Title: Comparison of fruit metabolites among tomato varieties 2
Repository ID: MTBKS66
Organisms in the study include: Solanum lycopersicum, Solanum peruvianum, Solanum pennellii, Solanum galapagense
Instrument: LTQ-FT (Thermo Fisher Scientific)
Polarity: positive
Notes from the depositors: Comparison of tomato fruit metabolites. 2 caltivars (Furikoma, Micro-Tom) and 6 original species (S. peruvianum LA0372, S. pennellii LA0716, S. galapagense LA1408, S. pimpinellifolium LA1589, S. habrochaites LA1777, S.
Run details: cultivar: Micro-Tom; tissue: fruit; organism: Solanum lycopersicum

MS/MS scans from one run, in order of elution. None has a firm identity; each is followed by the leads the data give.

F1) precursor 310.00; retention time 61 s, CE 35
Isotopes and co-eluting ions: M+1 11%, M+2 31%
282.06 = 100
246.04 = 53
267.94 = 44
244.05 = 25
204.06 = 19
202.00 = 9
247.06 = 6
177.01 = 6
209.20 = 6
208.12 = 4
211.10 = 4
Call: Reads as inorganic or metal-containing ion. This scan alone may not settle the call.

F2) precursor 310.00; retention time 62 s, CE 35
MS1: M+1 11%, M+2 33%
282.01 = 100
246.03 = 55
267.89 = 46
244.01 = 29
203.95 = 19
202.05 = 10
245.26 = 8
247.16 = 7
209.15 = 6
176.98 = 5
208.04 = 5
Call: Reads as inorganic or metal-containing ion. This scan alone may not settle the call.

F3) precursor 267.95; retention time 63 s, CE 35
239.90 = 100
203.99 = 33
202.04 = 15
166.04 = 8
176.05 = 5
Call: Reads as inorganic or metal-containing ion. This scan alone may not settle the call.

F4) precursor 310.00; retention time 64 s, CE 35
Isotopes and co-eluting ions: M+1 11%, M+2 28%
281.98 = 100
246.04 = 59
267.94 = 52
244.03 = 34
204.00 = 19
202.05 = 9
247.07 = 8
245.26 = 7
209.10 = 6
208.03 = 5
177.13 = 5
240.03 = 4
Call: Reads as inorganic or metal-containing ion. This scan alone may not settle the call.

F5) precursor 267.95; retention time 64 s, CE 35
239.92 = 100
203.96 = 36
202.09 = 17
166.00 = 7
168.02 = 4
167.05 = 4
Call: Reads as inorganic or metal-containing ion. This scan alone may not settle the call.

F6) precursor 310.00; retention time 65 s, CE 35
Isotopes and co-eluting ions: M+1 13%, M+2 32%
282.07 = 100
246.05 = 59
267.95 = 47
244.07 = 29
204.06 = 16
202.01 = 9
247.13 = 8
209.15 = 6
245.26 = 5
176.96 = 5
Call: Reads as inorganic or metal-containing ion. This scan alone may not settle the call.

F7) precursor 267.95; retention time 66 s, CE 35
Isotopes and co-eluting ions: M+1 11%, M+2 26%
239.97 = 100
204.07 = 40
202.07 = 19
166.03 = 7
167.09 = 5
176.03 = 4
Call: Reads as inorganic or metal-containing ion. This scan alone may not settle the call.

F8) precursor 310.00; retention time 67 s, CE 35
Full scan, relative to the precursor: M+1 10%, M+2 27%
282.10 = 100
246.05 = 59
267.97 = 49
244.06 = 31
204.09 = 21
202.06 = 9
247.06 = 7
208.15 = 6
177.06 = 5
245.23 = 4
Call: Reads as inorganic or metal-containing ion. This scan alone may not settle the call.

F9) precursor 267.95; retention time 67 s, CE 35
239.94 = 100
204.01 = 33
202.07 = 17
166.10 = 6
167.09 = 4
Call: Reads as inorganic or metal-containing ion. This scan alone may not settle the call.

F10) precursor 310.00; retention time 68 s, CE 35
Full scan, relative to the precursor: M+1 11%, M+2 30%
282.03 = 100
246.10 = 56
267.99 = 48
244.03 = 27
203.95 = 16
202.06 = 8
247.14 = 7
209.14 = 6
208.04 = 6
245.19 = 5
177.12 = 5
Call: Reads as inorganic or metal-containing ion. This scan alone may not settle the call.

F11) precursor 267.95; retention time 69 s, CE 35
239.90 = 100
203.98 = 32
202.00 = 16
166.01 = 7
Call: Reads as inorganic or metal-containing ion.

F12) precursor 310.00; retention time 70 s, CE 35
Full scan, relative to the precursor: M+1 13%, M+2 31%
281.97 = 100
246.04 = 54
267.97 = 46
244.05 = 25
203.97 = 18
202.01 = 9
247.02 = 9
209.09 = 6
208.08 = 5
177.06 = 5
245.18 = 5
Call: Reads as inorganic or metal-containing ion. This scan alone may not settle the call.

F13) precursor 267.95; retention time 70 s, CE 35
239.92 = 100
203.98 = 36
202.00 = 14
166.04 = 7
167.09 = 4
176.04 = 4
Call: Reads as inorganic or metal-containing ion.

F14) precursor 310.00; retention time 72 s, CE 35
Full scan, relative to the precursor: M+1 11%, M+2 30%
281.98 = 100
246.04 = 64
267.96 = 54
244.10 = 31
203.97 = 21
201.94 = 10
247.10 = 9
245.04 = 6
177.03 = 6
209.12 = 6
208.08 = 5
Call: Reads as inorganic or metal-containing ion. This scan alone may not settle the call.

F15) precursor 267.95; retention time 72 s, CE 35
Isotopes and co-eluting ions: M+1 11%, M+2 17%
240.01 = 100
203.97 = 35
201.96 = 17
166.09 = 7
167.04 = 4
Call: Reads as inorganic or metal-containing ion. This scan alone may not settle the call.
